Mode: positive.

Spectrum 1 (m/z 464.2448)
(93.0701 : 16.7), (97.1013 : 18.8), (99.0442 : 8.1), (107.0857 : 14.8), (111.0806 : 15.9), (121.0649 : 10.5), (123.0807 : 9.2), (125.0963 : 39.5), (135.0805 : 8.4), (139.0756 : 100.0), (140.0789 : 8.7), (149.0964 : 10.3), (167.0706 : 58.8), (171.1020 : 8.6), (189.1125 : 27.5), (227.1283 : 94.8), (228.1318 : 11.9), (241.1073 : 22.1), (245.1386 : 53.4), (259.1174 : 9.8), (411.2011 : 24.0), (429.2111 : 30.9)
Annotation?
Ion formula probably C21H38NO10+. This scan alone may not settle the call. Confidence 0.59. Observed at 161 s.
Fragment ions: m/z 429.2111 C21H33O9+ loss of H2O + NH3; m/z 411.2011 C21H31O8+ loss of 2 H2O + NH3; m/z 259.1174 C12H19O6+; m/z 245.1386 C12H21O5+; m/z 241.1073 C12H17O5+; m/z 227.1283 C12H19O4+; m/z 189.1125 C9H17O4+; m/z 171.1020 C9H15O3+; m/z 167.0706 C9H11O3+; m/z 139.0756 C8H11O2+; m/z 121.0649 C8H9O+; m/z 111.0806 C7H11O+; m/z 107.0857 C8H11+; m/z 99.0442 C5H7O2+; m/z 97.1013 C7H13+; m/z 93.0701 C7H9+

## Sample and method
Sample origin: Homo sapiens
Acquired on: Q Exactive
Study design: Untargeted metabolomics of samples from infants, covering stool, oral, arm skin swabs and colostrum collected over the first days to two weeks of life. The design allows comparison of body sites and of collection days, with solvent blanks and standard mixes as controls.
This injection: method: C18 reverse phase, positive ESI, Q Exactive; time: day 7; material: arm skin swab; extract: ethanol-water (9:1)
